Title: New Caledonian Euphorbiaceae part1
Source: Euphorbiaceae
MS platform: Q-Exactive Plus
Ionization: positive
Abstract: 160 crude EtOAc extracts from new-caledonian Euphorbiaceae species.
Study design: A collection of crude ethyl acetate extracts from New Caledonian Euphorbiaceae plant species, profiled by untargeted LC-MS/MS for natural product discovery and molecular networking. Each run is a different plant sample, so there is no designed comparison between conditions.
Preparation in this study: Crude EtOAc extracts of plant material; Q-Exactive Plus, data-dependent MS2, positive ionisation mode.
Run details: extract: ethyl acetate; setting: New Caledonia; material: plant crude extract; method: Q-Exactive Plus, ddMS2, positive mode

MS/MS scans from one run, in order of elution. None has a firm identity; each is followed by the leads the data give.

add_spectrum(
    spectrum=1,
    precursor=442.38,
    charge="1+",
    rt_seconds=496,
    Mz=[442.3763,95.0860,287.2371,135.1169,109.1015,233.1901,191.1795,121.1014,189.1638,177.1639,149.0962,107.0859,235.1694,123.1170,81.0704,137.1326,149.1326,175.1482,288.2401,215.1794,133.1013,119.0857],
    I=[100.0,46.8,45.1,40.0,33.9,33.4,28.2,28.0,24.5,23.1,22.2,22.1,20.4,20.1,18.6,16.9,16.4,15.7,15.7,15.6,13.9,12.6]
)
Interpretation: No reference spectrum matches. No formula scored well. Small ions: 149.0962 C10H13O+, 135.1169 C10H15+, 109.1015 C8H13+, 107.0859 C8H11+, 95.0860 C7H11+.

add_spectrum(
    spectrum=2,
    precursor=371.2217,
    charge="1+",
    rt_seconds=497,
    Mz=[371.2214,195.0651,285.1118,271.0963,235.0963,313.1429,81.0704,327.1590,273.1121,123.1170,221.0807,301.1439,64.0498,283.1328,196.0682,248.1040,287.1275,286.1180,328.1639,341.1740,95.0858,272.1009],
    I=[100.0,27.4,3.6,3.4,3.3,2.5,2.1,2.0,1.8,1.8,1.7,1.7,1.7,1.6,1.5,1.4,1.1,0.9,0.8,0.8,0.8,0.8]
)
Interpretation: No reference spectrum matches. No formula scored well. Small ions: 123.1170 C9H15+, 81.0704 C6H9+.

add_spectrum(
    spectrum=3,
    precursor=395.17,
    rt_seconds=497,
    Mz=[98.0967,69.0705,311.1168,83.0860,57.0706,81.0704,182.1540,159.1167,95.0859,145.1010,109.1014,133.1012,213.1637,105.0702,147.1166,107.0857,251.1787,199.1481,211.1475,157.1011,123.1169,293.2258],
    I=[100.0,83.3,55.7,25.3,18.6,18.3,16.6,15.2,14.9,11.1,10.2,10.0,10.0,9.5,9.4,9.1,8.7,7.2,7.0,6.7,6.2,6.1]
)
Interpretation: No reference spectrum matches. No formula scored well. Small ions: 98.0967 C6H12N+, 83.0860 C6H11+, 81.0704 C6H9+, 69.0705 C5H9+, 57.0706 C4H9+.

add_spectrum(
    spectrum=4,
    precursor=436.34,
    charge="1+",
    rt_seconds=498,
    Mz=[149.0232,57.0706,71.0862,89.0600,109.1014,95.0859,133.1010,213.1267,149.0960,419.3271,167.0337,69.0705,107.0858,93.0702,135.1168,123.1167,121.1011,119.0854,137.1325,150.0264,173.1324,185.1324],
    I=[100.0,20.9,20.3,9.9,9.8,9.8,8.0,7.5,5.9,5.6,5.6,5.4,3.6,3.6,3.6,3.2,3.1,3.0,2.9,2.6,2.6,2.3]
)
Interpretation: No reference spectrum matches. No formula scored well. Small ions: 109.1014 C8H13+, 95.0859 C7H11+, 89.0600 C4H9O2+, 71.0862 C5H11+, 57.0706 C4H9+.

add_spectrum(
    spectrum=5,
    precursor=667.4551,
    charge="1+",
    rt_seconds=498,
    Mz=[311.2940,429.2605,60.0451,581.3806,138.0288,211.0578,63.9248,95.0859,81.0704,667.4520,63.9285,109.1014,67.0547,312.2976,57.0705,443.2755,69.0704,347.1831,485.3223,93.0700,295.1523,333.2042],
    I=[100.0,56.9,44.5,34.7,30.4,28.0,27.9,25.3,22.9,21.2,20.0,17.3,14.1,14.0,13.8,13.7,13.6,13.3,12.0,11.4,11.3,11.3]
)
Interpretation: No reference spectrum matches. No formula scored well. Small ions: 109.1014 C8H13+, 95.0859 C7H11+, 81.0704 C6H9+, 67.0547 C5H7+, 60.0451 C2H6NO+.

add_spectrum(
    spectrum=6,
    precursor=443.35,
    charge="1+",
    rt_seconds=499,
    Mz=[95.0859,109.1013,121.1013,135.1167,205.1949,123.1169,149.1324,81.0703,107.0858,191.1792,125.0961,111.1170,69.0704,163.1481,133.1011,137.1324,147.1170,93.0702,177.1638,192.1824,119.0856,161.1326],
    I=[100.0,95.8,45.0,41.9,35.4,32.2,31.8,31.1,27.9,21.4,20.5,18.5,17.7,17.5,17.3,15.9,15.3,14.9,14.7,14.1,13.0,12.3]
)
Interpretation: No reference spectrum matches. No formula scored well. Small ions: 149.1324 C11H17+, 135.1167 C10H15+, 123.1169 C9H15+, 109.1013 C8H13+, 95.0859 C7H11+.

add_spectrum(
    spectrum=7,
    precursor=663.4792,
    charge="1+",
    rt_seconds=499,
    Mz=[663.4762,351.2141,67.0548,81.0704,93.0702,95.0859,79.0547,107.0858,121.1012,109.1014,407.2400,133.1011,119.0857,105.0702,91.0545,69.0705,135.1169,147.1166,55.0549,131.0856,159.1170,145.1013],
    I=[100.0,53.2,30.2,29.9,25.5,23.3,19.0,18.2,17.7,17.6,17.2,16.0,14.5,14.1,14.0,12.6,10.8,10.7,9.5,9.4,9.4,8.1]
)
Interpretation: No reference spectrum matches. No formula scored well. Small ions: 95.0859 C7H11+, 93.0702 C7H9+, 81.0704 C6H9+, 79.0547 C6H7+, 67.0548 C5H7+.

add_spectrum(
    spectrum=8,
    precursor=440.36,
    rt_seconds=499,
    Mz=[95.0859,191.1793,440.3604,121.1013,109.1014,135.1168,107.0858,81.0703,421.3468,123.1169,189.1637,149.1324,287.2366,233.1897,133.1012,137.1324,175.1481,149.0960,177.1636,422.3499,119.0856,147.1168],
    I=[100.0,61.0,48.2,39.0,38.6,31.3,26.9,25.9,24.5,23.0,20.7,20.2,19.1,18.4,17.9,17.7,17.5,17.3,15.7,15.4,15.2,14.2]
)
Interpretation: C30H47O2+; most likely C30H46O2 as [M+H]+. No structure assigned. The selected precursor is its M+1 isotope peak. (p = 0.72)

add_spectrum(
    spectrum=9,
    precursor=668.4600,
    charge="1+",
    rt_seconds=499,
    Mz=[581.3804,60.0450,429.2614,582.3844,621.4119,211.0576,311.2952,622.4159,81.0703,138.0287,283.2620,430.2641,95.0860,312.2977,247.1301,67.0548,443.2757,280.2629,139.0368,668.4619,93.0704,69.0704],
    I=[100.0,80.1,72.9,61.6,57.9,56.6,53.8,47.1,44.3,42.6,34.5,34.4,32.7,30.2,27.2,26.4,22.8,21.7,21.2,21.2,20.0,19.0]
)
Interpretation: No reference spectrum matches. No formula scored well. Small ions: 95.0860 C7H11+, 93.0704 C7H9+, 81.0703 C6H9+, 67.0548 C5H7+, 60.0450 C2H6NO+.

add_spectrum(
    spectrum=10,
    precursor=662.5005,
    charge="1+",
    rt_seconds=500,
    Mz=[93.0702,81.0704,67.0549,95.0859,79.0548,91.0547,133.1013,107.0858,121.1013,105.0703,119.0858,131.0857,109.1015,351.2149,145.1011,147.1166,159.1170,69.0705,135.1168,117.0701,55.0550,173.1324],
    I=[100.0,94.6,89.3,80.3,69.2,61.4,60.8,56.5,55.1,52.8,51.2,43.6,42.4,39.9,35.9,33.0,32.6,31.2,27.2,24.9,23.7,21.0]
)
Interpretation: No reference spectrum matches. No formula scored well. Small ions: 95.0859 C7H11+, 93.0702 C7H9+, 81.0704 C6H9+, 79.0548 C6H7+, 67.0549 C5H7+.

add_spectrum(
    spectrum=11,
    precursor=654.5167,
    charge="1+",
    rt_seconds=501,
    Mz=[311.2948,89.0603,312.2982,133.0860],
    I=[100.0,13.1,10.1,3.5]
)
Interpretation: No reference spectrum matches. No formula scored well. Small ions: 89.0603 C4H9O2+.

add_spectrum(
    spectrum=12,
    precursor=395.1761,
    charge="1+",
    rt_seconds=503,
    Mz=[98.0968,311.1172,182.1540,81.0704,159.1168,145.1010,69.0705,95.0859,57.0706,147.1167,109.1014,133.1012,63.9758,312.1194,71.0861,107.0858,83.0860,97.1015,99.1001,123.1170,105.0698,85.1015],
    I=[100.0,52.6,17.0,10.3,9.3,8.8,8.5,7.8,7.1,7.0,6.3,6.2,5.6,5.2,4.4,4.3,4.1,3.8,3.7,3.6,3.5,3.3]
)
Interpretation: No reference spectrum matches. No formula scored well. Small ions: 159.1168 C12H15+, 145.1010 C11H13+, 98.0968 C6H12N+, 81.0704 C6H9+, 69.0705 C5H9+.

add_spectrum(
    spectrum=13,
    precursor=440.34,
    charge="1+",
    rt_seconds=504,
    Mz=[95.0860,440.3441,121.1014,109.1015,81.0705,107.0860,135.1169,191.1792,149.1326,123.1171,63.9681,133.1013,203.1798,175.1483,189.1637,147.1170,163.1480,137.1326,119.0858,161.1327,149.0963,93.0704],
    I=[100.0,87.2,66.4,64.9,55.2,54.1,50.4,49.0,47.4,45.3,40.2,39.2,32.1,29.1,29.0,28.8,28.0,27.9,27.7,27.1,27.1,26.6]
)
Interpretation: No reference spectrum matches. No formula scored well. Small ions: 135.1169 C10H15+, 109.1015 C8H13+, 107.0860 C8H11+, 95.0860 C7H11+, 81.0705 C6H9+.

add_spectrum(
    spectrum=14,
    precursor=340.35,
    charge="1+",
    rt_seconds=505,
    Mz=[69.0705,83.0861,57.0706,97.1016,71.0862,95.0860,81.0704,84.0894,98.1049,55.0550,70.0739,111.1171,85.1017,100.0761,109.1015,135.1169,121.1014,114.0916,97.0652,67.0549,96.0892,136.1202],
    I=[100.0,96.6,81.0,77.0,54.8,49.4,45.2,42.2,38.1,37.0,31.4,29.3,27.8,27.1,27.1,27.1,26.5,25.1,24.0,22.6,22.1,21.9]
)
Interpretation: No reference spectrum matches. No formula scored well. Small ions: 97.1016 C7H13+, 83.0861 C6H11+, 71.0862 C5H11+, 69.0705 C5H9+, 57.0706 C4H9+.

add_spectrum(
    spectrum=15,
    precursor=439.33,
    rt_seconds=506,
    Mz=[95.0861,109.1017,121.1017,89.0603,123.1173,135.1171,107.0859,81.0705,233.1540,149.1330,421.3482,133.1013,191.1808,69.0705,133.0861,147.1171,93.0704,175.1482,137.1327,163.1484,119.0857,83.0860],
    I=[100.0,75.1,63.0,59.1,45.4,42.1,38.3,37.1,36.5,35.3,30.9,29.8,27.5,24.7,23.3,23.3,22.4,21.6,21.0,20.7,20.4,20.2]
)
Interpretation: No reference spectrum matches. No formula scored well. Small ions: 135.1171 C10H15+, 123.1173 C9H15+, 109.1017 C8H13+, 95.0861 C7H11+, 89.0603 C4H9O2+. Commonly read as 89.0603 (polyethylene glycol unit), though other structures fit.

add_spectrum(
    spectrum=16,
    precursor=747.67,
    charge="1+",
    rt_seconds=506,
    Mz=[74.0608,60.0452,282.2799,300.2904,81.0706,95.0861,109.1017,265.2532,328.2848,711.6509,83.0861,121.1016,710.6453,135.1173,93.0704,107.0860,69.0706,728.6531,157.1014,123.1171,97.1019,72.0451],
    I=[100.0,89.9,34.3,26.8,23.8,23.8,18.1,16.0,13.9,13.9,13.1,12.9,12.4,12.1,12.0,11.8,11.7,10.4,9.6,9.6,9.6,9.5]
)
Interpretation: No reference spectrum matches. No formula scored well. Small ions: 109.1017 C8H13+, 95.0861 C7H11+, 81.0706 C6H9+, 74.0608 C3H8NO+, 60.0452 C2H6NO+.

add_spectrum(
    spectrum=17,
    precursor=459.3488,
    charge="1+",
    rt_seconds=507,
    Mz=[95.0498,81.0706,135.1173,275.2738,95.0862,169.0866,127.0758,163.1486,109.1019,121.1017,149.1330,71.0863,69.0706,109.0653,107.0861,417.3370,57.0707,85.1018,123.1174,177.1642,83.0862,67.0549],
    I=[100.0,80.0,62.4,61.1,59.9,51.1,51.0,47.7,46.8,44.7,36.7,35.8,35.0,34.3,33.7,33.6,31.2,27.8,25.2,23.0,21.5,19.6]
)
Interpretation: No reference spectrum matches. No formula scored well. Small ions: 169.0866 C9H13O3+, 135.1173 C10H15+, 95.0862 C7H11+, 95.0498 C6H7O+, 81.0706 C6H9+.

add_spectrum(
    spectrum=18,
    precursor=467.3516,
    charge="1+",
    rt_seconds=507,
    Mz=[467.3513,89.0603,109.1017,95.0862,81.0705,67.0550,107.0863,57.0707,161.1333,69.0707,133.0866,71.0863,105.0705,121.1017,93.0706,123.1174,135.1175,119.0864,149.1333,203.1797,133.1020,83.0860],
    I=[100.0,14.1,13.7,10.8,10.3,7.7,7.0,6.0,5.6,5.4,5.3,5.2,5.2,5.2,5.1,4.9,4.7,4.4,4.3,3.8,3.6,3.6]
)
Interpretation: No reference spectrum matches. No formula scored well. Small ions: 109.1017 C8H13+, 95.0862 C7H11+, 89.0603 C4H9O2+, 81.0705 C6H9+, 67.0550 C5H7+. Commonly read as 89.0603 (polyethylene glycol unit), though other structures fit.

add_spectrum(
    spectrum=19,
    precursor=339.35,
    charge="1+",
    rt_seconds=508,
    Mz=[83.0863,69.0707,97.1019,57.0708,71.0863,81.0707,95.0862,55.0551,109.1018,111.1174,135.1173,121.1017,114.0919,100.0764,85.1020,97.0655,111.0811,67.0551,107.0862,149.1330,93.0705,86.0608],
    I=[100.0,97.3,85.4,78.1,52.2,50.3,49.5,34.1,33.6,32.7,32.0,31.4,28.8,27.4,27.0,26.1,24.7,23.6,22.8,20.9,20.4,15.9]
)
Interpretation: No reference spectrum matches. No formula scored well. Small ions: 97.1019 C7H13+, 83.0863 C6H11+, 81.0707 C6H9+, 71.0863 C5H11+, 69.0707 C5H9+.

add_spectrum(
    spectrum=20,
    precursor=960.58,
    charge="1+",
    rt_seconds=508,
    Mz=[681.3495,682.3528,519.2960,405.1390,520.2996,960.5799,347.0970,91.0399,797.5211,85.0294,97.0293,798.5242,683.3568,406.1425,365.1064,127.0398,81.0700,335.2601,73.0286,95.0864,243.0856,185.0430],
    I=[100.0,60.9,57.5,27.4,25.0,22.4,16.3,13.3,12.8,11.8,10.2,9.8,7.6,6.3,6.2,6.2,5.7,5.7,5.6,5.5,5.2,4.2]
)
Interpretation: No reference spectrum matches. No formula scored well. Small ions: 127.0398 C6H7O3+, 81.0700 C6H9+, 73.0286 C3H5O2+.

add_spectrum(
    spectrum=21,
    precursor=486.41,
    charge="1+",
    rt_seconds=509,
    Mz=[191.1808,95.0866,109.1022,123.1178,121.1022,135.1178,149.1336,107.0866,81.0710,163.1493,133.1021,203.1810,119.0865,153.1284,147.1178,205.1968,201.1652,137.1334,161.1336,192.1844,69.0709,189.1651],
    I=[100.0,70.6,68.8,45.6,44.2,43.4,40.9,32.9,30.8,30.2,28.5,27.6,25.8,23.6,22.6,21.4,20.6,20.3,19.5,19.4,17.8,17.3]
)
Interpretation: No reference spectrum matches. No formula scored well. Small ions: 147.1178 C11H15+.

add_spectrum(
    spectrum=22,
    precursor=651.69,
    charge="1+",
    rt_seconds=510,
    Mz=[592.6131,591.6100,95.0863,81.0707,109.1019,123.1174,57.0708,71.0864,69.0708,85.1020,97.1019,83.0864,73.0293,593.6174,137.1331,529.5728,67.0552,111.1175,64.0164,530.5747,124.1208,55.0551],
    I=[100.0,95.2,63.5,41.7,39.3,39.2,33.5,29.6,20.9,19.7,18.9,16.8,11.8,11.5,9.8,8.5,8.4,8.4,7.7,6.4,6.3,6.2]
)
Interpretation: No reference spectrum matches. No formula scored well. Small ions: 123.1174 C9H15+, 109.1019 C8H13+, 95.0863 C7H11+, 85.1020 C6H13+, 81.0707 C6H9+.
